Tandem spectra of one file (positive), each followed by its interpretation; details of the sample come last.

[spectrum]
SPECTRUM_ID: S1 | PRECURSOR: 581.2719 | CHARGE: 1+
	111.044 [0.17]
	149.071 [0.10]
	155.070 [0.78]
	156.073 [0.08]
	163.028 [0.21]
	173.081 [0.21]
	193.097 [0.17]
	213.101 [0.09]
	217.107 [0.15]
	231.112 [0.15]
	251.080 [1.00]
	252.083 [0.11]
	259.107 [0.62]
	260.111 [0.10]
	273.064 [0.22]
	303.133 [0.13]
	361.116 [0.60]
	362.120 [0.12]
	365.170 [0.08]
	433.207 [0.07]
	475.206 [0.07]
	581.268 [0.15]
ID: Unassigned. Retention 3.9 min.

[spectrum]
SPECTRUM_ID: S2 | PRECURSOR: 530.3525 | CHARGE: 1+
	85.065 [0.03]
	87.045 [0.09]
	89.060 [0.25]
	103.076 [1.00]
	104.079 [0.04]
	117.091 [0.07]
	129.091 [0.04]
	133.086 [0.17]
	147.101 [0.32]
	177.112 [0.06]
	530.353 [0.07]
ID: [M+NH4]+ of C24H48O11; best candidate, uncertain: C=CCOCCOCCOCCOCCOCCOCCOCCOCCOCCOCCOC. Retention 4.0 min.
Ranked candidates for C24H48O11 [M+NH4]+: C=CCOCCOCCOCCOCCOCCOCCOCCOCCOCCOCCOC (0.55); C=COCCCOCCOCCOCCOCCOCCOCCOCCOCCOCCOC (0.03); something else (0.42)

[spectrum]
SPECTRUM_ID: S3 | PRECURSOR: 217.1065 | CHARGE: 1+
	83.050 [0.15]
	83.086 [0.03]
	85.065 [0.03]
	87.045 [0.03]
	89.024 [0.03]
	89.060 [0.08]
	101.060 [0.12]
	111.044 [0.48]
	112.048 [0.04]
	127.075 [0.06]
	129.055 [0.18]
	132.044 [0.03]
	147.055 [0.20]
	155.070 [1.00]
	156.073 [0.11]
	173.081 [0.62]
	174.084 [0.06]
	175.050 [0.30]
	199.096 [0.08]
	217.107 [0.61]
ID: Best ion formula, uncertain: C9H14N4NaO+. Class: Carboxylic acids and derivatives. May be an in-source fragment. Retention 4.0 min.

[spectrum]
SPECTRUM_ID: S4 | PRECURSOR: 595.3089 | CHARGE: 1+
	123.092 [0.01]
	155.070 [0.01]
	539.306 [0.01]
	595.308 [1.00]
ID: The ion is C26H52KO12+. This ion alone may not settle the call. Retention 3.9 min.

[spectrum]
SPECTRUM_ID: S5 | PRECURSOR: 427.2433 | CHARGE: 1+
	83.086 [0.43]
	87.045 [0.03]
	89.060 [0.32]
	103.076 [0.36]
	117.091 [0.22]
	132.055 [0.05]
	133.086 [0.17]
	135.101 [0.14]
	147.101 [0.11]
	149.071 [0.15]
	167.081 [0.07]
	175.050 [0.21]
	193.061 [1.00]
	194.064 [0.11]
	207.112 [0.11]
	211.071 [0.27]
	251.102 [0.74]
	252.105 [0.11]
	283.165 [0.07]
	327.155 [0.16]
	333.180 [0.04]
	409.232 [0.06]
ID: Best ion formula, uncertain: C21H35N2O7+. Retention 3.9 min.

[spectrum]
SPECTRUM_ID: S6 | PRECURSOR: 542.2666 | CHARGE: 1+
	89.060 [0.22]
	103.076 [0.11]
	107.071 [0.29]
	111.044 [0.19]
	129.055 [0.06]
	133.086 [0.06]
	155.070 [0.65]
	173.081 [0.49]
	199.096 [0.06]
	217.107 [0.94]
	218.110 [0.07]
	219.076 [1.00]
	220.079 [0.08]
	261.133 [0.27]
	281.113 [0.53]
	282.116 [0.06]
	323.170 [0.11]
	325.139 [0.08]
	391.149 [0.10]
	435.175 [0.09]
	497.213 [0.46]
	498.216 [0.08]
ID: Neutral losses: C2H7N to 497.213. By mass alone: 107.071 C4H11O3+, 89.060 C4H9O2+. Possible markers: 89.060 (polyethylene glycol unit). Retention 4.0 min.

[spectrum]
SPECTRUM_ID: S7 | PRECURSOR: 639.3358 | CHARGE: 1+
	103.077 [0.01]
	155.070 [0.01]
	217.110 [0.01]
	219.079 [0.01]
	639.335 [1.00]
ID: [M+K]+ of C28H56O13; best candidate, uncertain: C=CCOCCOCCOCCOCCOCCOCCOCCOCCOCCOCCOCCOCCOC. Class: Organooxygen compounds. This ion alone may not settle the call. Retention 4.0 min.

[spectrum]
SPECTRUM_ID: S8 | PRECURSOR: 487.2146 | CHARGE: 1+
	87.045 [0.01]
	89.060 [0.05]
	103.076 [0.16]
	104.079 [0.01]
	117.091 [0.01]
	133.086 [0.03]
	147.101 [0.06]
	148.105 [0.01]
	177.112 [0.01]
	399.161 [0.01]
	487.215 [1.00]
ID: Likely formula C21H36O11 ([M+Na]+, ion C21H36NaO11+). This ion alone may not settle the call. Retention 3.9 min.

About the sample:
Sample origin: Homo sapiens
Acquired on: Q Exactive
Preparation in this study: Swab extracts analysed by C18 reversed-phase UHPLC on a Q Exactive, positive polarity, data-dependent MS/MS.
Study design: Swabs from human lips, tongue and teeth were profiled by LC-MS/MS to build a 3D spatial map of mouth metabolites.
Method: C18 RP-UHPLC, Q Exactive, positive mode
Material: mouth swab
Project: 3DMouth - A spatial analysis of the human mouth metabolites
Tags: Human, Swab, Mouth, Teeth
